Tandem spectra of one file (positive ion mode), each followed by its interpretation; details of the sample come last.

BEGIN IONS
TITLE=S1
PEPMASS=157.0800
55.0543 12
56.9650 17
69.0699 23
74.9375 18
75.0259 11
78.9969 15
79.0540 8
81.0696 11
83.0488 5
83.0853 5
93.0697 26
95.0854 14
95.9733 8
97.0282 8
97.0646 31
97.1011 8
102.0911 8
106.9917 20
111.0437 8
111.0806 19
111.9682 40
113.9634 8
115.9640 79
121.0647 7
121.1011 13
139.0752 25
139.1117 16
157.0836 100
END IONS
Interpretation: Low-mass fragments fit 97.1011 C7H13+, 95.0854 C7H11+, 93.0697 C7H9+, 83.0853 C6H11+, 81.0696 C6H9+, 79.0540 C6H7+, 69.0699 C5H9+, 55.0543 C4H7+. Retention 5.9 min.

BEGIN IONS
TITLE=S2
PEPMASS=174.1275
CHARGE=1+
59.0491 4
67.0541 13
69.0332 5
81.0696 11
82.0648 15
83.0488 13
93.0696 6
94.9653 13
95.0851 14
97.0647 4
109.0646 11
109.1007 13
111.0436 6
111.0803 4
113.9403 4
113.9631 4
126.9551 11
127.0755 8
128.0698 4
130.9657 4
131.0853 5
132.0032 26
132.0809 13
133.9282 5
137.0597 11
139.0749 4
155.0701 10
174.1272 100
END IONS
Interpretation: Losses from the precursor: C3H6 to 132.0809. Ion formula probably C12H16N+. This scan alone may not settle the call. Retention 5.8 min.

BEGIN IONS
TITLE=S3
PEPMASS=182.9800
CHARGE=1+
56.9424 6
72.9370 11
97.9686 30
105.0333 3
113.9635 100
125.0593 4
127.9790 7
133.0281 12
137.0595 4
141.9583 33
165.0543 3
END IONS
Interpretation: Likely inorganic or metal-containing ion. Confidence 0.80. Retention 5.9 min.

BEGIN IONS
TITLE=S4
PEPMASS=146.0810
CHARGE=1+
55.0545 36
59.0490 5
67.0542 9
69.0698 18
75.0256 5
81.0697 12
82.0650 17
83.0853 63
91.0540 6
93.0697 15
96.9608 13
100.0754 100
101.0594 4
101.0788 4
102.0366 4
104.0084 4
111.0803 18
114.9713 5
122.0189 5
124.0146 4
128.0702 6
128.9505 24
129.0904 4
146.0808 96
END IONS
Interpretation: Losses from the precursor: CH2O2 to 100.0754, CH2O2 + H2O to 82.0650. Main product ions: 100.0754 C5H10NO+, 69.0698 C5H9+, 55.0545 C4H7+. C6H12NO3+; most likely C6H11NO3 as [M+H]+. No structure assigned. Confidence 0.85. Retention 5.8 min.

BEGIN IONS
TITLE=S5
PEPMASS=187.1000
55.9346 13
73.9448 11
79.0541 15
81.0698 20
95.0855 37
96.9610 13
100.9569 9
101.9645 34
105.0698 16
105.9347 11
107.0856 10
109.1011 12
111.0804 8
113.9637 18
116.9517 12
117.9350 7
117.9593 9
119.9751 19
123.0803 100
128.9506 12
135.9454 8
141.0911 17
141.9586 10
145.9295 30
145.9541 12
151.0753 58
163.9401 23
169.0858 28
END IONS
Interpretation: Low-mass fragments fit 109.1011 C8H13+, 107.0856 C8H11+, 95.0855 C7H11+, 81.0698 C6H9+, 79.0541 C6H7+. Retention 5.9 min.

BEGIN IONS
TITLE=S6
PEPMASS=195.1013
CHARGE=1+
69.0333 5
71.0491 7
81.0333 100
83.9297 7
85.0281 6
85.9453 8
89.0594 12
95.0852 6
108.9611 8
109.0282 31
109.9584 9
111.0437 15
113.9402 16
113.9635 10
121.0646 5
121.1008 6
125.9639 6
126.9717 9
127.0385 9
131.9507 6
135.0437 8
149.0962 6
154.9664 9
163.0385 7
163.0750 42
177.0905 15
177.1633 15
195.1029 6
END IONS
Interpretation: Losses from the precursor: H2O to 177.0905, CH4O to 163.0750. Fragment formulas: 177.0905 C11H13O2+, 163.0750 C10H11O2+, 127.0385 C6H7O3+, 111.0437 C6H7O2+, 109.0282 C6H5O2+, 81.0333 C5H5O+. C11H15O3+; most likely C11H14O3 as [M+H]+. No structure assigned. Confidence 0.80. Retention 5.9 min.

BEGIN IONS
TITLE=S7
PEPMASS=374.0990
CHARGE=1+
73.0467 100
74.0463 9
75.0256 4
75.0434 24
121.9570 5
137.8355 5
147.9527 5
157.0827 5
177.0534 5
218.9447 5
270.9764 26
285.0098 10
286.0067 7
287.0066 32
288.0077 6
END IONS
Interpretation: Likely metal adduct ion. Confidence 0.53. Retention 5.9 min.

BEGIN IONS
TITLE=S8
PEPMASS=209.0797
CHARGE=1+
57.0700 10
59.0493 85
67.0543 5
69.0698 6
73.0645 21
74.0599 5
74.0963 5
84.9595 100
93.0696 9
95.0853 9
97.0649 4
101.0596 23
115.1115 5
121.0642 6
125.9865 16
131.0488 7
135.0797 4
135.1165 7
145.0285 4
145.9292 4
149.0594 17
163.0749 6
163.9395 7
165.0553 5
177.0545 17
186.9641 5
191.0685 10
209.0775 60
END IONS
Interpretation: Losses from the precursor: CH4O to 177.0545, C2H4O2 to 149.0594. Low-mass fragments fit 101.0596 C5H9O2+, 95.0853 C7H11+, 93.0696 C7H9+, 74.0599 C3H8NO+, 73.0645 C4H9O+, 69.0698 C5H9+, 59.0493 C3H7O+, 57.0700 C4H9+. Retention 5.8 min.

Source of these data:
The study covers: Bacteria, Fungi
MS platform: Q Exactive Plus
Preparation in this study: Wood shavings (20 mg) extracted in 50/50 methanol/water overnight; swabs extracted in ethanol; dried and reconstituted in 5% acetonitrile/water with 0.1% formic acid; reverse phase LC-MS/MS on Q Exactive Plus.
Method: reverse phase LC-MS/MS, Q Exactive Plus
Material: wood shavings extract
Extract: 50% methanol soak
Data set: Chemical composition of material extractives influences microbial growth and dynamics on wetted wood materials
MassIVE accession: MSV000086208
